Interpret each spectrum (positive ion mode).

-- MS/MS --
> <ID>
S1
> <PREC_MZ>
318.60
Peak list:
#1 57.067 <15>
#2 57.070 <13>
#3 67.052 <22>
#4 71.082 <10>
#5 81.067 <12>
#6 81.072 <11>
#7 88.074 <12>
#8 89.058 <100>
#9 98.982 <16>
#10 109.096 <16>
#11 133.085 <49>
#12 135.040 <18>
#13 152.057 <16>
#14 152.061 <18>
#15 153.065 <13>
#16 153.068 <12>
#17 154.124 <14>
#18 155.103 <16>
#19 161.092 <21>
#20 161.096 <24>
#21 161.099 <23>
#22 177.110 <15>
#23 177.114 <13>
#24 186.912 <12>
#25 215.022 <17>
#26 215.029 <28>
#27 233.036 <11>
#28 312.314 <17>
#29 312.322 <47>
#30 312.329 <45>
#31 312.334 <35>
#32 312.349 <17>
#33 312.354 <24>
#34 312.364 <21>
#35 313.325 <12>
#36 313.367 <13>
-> Low-mass fragments fit 57.070 C4H9+. No formula scored well. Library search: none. tR 19.5 min.

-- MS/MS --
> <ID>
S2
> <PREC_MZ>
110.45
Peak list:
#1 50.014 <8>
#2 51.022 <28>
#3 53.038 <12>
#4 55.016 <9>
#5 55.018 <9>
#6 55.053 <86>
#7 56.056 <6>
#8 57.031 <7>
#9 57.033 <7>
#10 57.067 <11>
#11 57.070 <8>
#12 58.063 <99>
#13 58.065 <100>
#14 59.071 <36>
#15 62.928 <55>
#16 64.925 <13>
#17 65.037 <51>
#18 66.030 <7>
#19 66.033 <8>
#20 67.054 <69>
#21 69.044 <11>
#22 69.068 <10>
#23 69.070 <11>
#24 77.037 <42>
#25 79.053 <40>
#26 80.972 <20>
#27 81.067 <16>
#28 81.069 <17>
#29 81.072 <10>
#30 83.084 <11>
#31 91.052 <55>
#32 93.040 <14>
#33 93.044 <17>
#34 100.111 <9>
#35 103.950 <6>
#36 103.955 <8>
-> No formula scored well. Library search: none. tR 19.5 min.

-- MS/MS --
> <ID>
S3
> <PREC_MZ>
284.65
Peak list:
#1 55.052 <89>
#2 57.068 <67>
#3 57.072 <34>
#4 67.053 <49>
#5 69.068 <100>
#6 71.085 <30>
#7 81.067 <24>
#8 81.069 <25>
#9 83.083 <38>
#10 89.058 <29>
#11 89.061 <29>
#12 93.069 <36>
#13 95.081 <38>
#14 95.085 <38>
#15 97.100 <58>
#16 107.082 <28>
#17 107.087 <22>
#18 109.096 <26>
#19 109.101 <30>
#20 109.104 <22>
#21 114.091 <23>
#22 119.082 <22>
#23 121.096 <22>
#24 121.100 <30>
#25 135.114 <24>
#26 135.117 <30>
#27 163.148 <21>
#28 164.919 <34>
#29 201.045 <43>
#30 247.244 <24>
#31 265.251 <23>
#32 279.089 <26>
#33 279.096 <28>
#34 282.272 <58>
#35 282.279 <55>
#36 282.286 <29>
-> No formula scored well. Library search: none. tR 19.5 min.

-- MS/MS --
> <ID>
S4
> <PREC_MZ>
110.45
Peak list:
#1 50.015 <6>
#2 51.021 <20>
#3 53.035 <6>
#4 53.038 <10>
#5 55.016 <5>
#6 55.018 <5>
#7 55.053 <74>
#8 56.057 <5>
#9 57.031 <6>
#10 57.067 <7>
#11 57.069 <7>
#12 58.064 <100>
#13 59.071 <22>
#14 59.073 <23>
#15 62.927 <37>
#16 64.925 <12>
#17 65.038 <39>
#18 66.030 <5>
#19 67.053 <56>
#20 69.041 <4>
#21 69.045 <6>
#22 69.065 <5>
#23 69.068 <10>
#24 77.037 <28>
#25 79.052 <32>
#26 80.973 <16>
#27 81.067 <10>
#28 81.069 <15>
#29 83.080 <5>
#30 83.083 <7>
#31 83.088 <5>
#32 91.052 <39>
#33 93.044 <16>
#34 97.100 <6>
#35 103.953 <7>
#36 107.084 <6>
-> No formula scored well. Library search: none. tR 19.5 min.

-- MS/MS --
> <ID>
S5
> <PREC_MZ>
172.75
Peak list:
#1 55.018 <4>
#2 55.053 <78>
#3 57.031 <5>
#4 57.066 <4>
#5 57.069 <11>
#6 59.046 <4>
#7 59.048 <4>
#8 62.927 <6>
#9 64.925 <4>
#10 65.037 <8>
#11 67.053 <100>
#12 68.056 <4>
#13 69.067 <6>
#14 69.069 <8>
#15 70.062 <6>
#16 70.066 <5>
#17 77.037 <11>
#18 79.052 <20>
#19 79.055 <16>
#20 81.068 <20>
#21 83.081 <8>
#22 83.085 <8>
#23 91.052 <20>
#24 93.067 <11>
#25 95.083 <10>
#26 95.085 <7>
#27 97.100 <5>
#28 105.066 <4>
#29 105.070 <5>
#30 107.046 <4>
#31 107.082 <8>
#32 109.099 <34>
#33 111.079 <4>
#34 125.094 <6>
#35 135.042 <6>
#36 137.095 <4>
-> No formula scored well. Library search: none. tR 19.5 min.

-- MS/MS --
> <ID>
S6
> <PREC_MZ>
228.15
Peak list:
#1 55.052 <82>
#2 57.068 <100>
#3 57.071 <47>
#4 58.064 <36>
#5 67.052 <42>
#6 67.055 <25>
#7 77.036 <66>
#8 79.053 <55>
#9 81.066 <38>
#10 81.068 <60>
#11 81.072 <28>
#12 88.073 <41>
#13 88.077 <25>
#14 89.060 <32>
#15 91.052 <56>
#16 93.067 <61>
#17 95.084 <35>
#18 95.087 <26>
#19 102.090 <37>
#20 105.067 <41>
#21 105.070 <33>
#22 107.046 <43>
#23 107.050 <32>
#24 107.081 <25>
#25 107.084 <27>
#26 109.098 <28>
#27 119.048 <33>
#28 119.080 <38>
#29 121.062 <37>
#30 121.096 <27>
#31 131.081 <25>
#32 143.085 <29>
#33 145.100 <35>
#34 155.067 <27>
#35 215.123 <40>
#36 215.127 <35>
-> Low-mass fragments fit 105.070 C8H9+. No formula scored well. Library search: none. tR 19.5 min.

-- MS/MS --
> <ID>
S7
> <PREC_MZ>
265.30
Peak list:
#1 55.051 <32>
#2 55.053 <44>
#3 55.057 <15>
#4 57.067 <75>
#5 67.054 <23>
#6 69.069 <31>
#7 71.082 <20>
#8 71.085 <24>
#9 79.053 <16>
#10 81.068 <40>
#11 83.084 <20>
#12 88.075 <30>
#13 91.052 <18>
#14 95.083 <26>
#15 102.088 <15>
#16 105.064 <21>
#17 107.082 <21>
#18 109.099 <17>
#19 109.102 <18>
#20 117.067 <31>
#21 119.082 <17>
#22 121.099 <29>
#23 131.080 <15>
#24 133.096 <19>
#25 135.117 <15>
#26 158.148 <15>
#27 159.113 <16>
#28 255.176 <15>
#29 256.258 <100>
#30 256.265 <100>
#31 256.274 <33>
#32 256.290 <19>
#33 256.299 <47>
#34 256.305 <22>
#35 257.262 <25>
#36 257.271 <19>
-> No formula scored well. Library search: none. tR 19.5 min.

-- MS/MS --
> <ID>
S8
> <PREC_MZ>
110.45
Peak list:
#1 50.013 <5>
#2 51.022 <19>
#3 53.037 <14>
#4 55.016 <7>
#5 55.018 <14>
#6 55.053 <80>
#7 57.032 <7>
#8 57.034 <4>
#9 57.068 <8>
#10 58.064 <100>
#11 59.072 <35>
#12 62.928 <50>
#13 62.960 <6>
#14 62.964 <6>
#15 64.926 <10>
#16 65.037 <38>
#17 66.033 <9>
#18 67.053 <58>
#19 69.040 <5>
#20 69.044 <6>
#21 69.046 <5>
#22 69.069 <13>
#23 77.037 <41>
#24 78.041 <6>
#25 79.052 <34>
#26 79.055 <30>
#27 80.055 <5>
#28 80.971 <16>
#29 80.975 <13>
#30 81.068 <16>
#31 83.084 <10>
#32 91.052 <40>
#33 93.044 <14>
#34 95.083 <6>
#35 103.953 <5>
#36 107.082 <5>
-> No formula scored well. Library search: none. tR 19.6 min.

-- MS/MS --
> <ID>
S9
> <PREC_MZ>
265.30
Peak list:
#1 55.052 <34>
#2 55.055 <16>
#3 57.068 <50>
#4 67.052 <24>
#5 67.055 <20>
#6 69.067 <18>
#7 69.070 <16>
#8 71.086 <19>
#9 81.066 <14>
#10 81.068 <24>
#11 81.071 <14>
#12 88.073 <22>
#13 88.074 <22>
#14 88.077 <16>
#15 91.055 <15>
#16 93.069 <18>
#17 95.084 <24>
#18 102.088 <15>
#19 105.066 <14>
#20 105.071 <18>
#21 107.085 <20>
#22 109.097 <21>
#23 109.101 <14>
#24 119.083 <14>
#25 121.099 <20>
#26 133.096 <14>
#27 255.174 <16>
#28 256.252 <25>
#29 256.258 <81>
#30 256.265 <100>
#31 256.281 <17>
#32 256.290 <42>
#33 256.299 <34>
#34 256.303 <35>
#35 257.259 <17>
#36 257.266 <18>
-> No formula scored well. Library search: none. tR 19.6 min.

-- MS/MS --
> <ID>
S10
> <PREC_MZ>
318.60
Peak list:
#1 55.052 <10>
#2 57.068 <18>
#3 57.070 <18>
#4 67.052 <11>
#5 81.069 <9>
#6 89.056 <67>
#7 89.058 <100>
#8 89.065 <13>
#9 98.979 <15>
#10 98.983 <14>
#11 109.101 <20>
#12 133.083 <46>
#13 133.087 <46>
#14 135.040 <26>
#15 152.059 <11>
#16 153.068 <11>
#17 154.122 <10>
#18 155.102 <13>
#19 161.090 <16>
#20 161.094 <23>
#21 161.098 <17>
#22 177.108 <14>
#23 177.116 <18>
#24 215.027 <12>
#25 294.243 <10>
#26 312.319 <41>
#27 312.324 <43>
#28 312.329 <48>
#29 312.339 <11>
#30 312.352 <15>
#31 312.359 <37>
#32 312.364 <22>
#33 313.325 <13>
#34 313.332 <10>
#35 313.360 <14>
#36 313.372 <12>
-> Low-mass fragments fit 109.101 C8H13+, 57.070 C4H9+. No formula scored well. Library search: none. tR 19.6 min.

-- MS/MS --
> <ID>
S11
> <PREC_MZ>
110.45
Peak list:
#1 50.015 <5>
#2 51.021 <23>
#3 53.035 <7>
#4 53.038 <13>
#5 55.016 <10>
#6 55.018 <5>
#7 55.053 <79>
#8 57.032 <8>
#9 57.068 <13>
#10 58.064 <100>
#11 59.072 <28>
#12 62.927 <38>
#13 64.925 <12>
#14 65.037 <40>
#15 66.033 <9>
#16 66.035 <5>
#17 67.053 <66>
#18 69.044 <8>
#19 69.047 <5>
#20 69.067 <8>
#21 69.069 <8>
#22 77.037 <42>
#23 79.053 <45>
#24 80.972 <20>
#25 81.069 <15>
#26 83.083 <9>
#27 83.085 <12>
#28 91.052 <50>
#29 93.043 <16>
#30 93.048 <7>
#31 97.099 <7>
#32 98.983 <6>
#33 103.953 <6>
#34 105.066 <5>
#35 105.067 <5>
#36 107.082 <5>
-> No formula scored well. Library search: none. tR 19.6 min.

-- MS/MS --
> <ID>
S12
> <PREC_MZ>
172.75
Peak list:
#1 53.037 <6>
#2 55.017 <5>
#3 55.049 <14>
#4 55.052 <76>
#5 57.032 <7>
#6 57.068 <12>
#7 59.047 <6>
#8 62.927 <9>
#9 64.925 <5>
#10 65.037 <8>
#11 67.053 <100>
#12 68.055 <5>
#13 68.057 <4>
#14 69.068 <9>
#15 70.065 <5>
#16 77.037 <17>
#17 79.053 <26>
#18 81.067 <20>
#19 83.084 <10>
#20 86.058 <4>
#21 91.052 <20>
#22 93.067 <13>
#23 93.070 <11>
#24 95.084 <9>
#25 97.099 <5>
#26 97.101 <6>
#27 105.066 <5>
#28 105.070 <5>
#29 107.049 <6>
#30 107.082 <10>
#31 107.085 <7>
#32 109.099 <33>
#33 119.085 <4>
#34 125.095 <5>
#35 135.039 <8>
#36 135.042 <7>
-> No formula scored well. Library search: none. tR 19.6 min.

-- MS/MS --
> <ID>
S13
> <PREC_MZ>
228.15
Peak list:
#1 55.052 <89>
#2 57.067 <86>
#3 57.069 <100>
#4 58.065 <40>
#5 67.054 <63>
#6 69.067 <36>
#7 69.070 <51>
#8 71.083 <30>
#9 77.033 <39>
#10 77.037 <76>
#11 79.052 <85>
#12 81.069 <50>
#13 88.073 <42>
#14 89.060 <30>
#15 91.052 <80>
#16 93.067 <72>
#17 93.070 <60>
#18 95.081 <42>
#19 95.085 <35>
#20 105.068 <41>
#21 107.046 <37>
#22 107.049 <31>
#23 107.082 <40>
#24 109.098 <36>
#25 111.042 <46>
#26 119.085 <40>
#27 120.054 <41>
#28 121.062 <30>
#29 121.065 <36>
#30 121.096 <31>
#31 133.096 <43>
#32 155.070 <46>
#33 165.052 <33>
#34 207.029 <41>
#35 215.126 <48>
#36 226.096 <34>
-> Low-mass fragments fit 95.085 C7H11+, 93.070 C7H9+, 67.054 C5H7+, 58.065 C3H8N+. No formula scored well. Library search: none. tR 19.6 min.

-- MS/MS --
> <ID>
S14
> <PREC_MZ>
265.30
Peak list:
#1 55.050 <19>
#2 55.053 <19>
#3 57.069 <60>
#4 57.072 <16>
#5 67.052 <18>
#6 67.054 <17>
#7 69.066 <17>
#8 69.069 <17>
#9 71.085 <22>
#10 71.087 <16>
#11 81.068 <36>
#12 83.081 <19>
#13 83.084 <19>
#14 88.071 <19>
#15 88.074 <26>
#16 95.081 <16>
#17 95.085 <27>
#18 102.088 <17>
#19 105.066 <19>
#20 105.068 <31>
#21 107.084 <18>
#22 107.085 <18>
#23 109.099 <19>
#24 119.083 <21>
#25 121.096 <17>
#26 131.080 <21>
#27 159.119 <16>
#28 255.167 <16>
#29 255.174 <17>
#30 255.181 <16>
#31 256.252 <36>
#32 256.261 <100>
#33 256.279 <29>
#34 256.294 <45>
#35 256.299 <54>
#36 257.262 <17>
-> No formula scored well. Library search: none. tR 19.6 min.

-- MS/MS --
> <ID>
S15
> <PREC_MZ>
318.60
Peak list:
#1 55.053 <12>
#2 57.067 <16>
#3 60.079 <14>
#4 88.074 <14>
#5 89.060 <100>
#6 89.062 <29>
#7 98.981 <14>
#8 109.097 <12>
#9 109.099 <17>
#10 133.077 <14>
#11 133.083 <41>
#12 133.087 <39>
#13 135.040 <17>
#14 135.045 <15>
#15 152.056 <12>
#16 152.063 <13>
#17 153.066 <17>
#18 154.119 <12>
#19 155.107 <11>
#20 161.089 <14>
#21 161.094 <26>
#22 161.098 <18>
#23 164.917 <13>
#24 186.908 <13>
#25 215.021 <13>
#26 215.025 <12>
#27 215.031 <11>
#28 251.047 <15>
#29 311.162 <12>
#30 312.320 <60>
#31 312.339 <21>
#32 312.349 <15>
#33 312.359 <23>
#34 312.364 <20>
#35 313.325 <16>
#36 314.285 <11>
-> Low-mass fragments fit 89.060 C4H9O2+. No formula scored well. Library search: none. tR 19.6 min.

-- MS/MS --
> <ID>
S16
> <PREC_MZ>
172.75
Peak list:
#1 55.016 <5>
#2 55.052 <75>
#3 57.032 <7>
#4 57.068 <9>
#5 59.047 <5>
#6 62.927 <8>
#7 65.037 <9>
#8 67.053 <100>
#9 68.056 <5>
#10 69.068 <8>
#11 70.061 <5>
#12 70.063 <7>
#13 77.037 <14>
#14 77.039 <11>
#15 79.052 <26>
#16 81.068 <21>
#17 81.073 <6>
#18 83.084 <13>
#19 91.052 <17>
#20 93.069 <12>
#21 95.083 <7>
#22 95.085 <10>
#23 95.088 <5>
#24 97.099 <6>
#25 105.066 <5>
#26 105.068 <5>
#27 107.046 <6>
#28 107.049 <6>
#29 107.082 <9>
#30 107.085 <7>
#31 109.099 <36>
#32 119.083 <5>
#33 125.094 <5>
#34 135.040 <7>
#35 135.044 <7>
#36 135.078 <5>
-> No formula scored well. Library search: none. tR 19.6 min.

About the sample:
Species named by the depositors: Water
Material: drinking water passive sampler extract
Method: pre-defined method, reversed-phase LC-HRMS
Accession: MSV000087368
